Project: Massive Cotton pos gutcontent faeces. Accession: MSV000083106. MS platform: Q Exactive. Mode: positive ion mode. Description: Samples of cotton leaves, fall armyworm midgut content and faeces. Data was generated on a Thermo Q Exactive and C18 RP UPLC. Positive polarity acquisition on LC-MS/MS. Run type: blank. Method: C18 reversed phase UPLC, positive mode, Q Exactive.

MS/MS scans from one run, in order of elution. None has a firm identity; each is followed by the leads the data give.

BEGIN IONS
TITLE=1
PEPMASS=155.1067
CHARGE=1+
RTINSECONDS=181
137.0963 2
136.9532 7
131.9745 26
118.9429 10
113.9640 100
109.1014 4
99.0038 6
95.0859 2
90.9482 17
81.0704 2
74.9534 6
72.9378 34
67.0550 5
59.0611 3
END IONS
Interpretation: Assigned ions: 109.1014 C8H13+, 67.0550 C5H7+. C9H15O2+; most likely C9H14O2 as [M+H]+. No structure assigned. Some main peaks are unassigned, so the spectrum may be mixed.

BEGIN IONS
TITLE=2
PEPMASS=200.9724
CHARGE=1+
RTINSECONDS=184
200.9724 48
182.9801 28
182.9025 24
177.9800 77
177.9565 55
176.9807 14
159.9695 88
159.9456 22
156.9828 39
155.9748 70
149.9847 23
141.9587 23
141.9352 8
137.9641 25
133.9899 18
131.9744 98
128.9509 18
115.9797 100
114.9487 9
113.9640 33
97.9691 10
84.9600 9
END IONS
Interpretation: Reads as inorganic or metal-containing ion.

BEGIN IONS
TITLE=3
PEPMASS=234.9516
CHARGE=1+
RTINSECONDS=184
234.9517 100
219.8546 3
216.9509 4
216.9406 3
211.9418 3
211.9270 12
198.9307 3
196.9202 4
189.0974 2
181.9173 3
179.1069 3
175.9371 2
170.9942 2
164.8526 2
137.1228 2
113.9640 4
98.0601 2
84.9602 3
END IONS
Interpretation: Reads as inorganic or metal-containing ion.

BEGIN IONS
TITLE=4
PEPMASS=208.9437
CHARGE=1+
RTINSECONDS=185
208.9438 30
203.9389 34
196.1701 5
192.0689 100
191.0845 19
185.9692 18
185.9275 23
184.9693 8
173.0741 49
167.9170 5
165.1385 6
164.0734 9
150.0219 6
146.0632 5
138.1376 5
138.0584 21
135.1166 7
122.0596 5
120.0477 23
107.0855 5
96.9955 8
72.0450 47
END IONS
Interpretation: Unassigned.

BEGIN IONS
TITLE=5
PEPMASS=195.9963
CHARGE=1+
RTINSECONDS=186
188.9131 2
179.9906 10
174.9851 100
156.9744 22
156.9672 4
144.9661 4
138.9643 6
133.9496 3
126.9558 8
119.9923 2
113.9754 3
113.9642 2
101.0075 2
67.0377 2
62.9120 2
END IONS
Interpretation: Reads as inorganic or metal-containing ion.

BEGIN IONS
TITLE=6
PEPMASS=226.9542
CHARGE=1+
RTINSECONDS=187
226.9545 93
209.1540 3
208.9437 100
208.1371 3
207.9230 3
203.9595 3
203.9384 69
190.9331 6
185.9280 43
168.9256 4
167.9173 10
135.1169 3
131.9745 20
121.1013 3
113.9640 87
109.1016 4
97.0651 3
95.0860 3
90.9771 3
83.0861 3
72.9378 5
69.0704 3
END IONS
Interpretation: Reads as inorganic or metal-containing ion.

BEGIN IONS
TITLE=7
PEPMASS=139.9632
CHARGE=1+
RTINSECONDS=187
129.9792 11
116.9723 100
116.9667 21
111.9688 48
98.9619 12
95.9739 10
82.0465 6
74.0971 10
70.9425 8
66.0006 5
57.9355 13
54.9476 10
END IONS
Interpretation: Reads as inorganic or metal-containing ion.

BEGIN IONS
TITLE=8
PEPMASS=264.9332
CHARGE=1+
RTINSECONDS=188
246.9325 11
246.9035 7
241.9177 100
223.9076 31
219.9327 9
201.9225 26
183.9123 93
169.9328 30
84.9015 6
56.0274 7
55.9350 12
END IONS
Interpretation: Reads as inorganic or metal-containing ion.

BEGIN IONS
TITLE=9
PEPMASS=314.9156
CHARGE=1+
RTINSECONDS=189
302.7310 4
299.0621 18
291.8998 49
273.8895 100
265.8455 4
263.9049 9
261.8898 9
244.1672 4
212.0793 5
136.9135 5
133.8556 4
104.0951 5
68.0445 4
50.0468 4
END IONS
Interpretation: Reads as inorganic or metal-containing ion.

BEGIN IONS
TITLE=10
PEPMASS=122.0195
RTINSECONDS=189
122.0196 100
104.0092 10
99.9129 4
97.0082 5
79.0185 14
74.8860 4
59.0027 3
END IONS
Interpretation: Precursor loses H2O to 104.0092.

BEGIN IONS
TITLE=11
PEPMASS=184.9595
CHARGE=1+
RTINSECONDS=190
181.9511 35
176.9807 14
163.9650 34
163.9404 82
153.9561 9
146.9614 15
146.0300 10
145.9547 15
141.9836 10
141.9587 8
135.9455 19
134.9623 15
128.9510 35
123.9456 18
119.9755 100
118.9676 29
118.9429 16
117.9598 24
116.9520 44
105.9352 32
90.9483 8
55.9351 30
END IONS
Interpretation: Reads as inorganic or metal-containing ion.

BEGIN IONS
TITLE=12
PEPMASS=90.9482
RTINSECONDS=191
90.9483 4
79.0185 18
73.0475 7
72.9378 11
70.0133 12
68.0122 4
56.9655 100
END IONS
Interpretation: Precursor loses H2O to 72.9378.

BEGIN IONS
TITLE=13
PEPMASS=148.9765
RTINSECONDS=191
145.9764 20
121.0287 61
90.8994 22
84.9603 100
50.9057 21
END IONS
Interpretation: Reads as inorganic or metal-containing ion.

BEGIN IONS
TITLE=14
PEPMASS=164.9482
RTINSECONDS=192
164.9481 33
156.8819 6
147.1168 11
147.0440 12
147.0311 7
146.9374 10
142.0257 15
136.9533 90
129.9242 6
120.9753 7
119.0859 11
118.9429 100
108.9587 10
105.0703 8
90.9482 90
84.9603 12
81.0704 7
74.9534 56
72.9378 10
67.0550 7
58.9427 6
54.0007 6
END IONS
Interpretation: Reads as inorganic or metal-containing ion.

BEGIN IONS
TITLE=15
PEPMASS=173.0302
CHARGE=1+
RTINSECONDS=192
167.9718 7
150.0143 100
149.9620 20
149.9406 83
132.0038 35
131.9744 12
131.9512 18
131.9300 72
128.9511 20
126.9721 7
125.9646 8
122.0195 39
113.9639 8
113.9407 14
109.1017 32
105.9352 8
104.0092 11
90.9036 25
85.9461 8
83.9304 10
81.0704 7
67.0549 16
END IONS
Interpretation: Reads as inorganic or metal-containing ion.
